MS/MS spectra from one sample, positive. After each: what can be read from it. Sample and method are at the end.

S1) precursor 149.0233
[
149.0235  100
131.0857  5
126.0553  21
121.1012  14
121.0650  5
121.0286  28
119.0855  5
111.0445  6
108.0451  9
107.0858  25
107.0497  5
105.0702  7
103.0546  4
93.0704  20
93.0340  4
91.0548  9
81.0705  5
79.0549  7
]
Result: Tentative composition C8H5O3+. Possibly formed in the source. Retention time: 625 s.

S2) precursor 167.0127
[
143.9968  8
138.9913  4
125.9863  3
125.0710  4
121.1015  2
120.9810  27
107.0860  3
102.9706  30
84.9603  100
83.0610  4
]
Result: Reads as inorganic or metal-containing ion. Estimated probability 0.80. Retention time: 638 s.

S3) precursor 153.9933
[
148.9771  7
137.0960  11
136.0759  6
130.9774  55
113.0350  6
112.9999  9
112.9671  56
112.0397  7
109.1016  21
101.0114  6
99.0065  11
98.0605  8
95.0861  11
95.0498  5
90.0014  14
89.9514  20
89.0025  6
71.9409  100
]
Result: Reads as inorganic or metal-containing ion. Estimated probability 0.80. Retention time: 633 s.

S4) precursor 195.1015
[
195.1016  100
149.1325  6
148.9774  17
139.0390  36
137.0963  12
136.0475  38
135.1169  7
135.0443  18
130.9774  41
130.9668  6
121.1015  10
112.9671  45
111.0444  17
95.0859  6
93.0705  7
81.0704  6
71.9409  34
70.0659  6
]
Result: Mass differences fit C4H8 to 139.0390, C2H2O3 to 121.1015. Fragments with one fitting formula: 139.0390 C7H7O3+, 137.0963 C9H13O+, 135.1169 C10H15+, 121.1015 C9H13+, 111.0444 C6H7O2+, 95.0859 C7H11+, 93.0705 C7H9+, 81.0704 C6H9+. Retention time: 630 s.

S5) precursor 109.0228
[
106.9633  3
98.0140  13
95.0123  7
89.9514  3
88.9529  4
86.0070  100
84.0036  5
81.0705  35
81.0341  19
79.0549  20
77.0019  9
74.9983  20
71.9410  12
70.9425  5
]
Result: No confident match or formula. Retention time: 626 s.

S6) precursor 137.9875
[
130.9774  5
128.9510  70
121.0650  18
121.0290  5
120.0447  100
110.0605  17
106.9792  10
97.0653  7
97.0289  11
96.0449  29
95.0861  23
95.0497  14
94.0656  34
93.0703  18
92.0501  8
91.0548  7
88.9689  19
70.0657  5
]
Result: Reads as iron adduct ion (FeC4H6N2+). Estimated probability 0.96. Retention time: 628 s.

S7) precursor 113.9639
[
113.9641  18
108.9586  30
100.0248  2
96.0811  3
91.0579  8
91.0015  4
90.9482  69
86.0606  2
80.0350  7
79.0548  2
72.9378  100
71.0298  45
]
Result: Reads as iron adduct ion (FeC2H4NO+). Estimated probability 0.97. Retention time: 642 s.

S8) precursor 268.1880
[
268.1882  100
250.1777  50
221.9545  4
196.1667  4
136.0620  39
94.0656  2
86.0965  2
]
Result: Mass differences fit H2O to 250.1777. Fragments with one fitting formula: 136.0620 C5H6N5+. Often a marker: 136.0620 (protonated adenine); isomers are possible. Retention time: 630 s.

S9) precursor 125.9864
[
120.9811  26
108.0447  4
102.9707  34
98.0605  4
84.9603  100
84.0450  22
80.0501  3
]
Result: Reads as calcium adduct ion (CaC3H4NO2+). Estimated probability 0.65. Retention time: 636 s.

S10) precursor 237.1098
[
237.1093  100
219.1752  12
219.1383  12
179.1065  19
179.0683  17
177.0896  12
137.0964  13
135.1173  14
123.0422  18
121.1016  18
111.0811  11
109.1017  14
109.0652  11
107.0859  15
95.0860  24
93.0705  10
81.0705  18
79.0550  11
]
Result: Mass differences fit C2H4O2 to 177.0896. Fragments with one fitting formula: 137.0964 C9H13O+, 135.1173 C10H15+, 121.1016 C9H13+, 111.0811 C7H11O+, 109.1017 C8H13+, 109.0652 C7H9O+, 107.0859 C8H11+, 95.0860 C7H11+, 93.0705 C7H9+, 81.0705 C6H9+. Candidate ion formulas, none certain: C11H18NaO4+ (score 0.13, explains 77%). Retention time: 633 s.

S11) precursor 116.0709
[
116.0709  31 "precursor"
110.9592  6
93.0372  47
92.9994  2
92.9487  19
75.0268  12
74.9382  21
72.0286  7
70.0658  100 "C4H8N+ pyrrolinium (proline/pyrrolidine immonium)"
]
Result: Likely Proline, O=C(O)C1CCCN1 (C5H9NO2, [M+H]+). Estimated probability 0.80. Retention time: 632 s.
Structure candidates for C5H9NO2 [M+H]+, most likely first: Proline, O=C(O)C1CCCN1, p=0.80 | none of these, p=0.20

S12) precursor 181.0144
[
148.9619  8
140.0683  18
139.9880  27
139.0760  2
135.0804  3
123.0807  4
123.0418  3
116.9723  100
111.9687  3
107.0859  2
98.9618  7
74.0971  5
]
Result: Reads as inorganic or metal-containing ion. Estimated probability 0.80. Retention time: 632 s.

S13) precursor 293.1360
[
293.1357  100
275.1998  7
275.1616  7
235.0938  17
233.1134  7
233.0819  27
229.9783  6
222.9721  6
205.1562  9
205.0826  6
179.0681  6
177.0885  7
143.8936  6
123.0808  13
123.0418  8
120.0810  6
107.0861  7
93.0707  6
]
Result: Fragments with one fitting formula: 123.0808 C8H11O+, 120.0810 C8H10N+, 107.0861 C8H11+. Often a marker: 120.0810 (phenylalanine immonium); isomers are possible. Retention time: 614 s.

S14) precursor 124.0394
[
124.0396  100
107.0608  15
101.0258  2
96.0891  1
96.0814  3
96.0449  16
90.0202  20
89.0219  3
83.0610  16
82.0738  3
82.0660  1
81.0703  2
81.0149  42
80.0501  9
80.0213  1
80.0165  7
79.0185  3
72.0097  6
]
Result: C6H6NO2+; most likely C6H5NO2 as [M+H]+. No structure assigned. Retention time: 619 s.

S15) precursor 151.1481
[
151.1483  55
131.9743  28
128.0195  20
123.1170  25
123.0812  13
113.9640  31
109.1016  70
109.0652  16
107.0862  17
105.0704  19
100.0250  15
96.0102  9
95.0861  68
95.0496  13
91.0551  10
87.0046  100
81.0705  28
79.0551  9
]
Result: Ion formula C11H19+; adduct and structure open. Retention time: 639 s.

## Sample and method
Mass spectrometer: Q Exactive
Run details: run type: blank
Title: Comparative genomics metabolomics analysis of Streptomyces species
